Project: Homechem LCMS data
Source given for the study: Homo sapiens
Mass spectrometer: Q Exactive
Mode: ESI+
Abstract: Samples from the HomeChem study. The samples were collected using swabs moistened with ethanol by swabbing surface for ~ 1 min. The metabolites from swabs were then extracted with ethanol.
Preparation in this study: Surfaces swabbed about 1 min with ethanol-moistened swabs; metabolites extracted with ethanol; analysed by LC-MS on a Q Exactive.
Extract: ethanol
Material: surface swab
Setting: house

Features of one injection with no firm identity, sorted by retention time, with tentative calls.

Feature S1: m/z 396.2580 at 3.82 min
378.2360:22 247.1528:27 209.1176:24 189.1115:51[C9H17O4+] 163.9879:22 149.0963:26 135.0809:21 131.0702:999[C6H11O3+] 127.1109:20 125.0962:30 123.0807:22 117.0912:34 115.0752:209[C6H11O2+] 107.0853:20 103.0754:188[C5H11O2+] 101.0596:91[C5H9O2+] 99.0442:37 97.0648:83[C6H9O+] 93.0697:32 87.0803:20 87.0442:98[C4H7O2+] 85.0650:24
Best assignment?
Tentative composition C18H38NO8+. (p = 0.65)

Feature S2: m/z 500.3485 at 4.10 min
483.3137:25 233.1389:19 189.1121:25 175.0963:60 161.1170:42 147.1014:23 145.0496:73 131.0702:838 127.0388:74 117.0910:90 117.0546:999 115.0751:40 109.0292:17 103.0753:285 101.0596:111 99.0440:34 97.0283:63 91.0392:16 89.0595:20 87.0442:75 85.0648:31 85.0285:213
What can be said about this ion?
Low-mass fragments fit 145.0496 C6H9O4+, 131.0702 C6H11O3+, 127.0388 C6H7O3+, 117.0910 C6H13O2+, 117.0546 C5H9O3+, 103.0753 C5H11O2+, 101.0596 C5H9O2+, 97.0283 C5H5O2+, 87.0442 C4H7O2+, 85.0285 C4H5O2+. Tentative formulas, best first: C29H46N3O4+ 0.49. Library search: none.

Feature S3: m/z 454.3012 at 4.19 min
311.8928:28 189.1125:42[C9H17O4+] 165.0914:28 163.1121:31 149.0959:38 131.0703:999[C6H11O3+] 125.0964:30 121.1012:28 117.0906:29 115.0751:210[C6H11O2+] 107.0855:43[C8H11+] 105.0698:30 103.0754:214[C5H11O2+] 101.0596:236[C5H9O2+] 99.0800:29 99.0442:39 97.0648:87[C6H9O+] 95.0857:40[C7H11+] 89.0598:60[C4H9O2+] 87.0440:95[C4H7O2+] 85.0647:34 79.0543:28
Best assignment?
Tentative composition C21H44NO9+. (p = 0.66)

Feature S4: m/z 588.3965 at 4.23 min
163.1118:57[C11H15O+] 161.1171:138[C8H17O3+] 161.0812:66[C7H13O4+] 153.0912:54[C9H13O2+] 149.0959:67[C10H13O+] 147.1013:86[C7H15O3+] 143.1067:60[C8H15O2+] 133.0858:86[C6H13O3+] 131.0701:65[C6H11O3+] 125.0960:118[C8H13O+] 123.0805:81[C8H11O+] 117.0911:121[C6H13O2+] 117.0546:870[C5H9O3+] 115.0747:67[C6H11O2+] 109.0649:76[C7H9O+] 103.0753:464[C5H11O2+] 103.0389:999[C4H7O3+] 101.0598:250[C5H9O2+] 97.0647:59[C6H9O+] 95.0490:62[C6H7O+] 89.0598:317[C4H9O2+] 87.0440:148[C4H7O2+]
What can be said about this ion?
Tentative composition C27H58NO12+. A better scan would help confirm this. (p = 0.71)

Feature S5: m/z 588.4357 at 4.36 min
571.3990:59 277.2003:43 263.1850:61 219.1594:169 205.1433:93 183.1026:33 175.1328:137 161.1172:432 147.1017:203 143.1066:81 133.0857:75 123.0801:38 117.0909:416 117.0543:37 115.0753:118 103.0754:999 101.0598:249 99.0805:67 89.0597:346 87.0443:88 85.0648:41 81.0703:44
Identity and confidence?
Low-mass fragments fit 161.1172 C8H17O3+, 147.1017 C7H15O3+, 143.1066 C8H15O2+, 133.0857 C6H13O3+, 117.0909 C6H13O2+, 115.0753 C6H11O2+, 103.0754 C5H11O2+, 101.0598 C5H9O2+, 99.0805 C6H11O+, 89.0597 C4H9O2+, 87.0443 C4H7O2+. Tentative formulas, best first: C34H58N3O5+ 0.13. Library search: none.

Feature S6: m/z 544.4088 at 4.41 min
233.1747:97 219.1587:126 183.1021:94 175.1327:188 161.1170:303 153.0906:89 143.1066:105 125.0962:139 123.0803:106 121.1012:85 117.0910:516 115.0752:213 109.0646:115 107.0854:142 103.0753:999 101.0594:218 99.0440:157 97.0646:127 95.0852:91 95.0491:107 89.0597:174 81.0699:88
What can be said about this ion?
Low-mass fragments fit 161.1170 C8H17O3+, 143.1066 C8H15O2+, 125.0962 C8H13O+, 123.0803 C8H11O+, 121.1012 C9H13+, 117.0910 C6H13O2+, 115.0752 C6H11O2+, 109.0646 C7H9O+, 107.0854 C8H11+, 103.0753 C5H11O2+, 101.0594 C5H9O2+, 99.0440 C5H7O2+, 97.0646 C6H9O+, 95.0852 C7H11+, 95.0491 C6H7O+, 89.0597 C4H9O2+, 81.0699 C6H9+. No formula scored well. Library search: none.

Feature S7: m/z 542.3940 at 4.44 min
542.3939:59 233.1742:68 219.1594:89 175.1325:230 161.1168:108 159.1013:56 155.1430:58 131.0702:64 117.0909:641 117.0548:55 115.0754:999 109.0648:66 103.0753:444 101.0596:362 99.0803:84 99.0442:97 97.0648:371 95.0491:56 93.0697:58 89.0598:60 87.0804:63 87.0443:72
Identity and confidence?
Low-mass fragments fit 161.1168 C8H17O3+, 159.1013 C8H15O3+, 155.1430 C10H19O+, 131.0702 C6H11O3+, 117.0909 C6H13O2+, 117.0548 C5H9O3+, 115.0754 C6H11O2+, 109.0648 C7H9O+, 103.0753 C5H11O2+, 101.0596 C5H9O2+, 99.0803 C6H11O+, 99.0442 C5H7O2+, 97.0648 C6H9O+, 95.0491 C6H7O+, 93.0697 C7H9+, 89.0598 C4H9O2+, 87.0804 C5H11O+, 87.0443 C4H7O2+. Tentative formulas, best first: C32H52N3O4+ 0.12. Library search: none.

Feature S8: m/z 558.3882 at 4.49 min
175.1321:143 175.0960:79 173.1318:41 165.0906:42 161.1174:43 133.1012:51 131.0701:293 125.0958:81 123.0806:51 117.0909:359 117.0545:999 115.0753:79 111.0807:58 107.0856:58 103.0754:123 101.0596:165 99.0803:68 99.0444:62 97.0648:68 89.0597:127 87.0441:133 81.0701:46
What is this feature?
Low-mass fragments fit 133.1012 C10H13+, 131.0701 C6H11O3+, 125.0958 C8H13O+, 123.0806 C8H11O+, 117.0909 C6H13O2+, 117.0545 C5H9O3+, 115.0753 C6H11O2+, 111.0807 C7H11O+, 107.0856 C8H11+, 103.0754 C5H11O2+, 101.0596 C5H9O2+, 99.0803 C6H11O+, 99.0444 C5H7O2+, 97.0648 C6H9O+, 89.0597 C4H9O2+, 87.0441 C4H7O2+. No formula scored well. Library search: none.
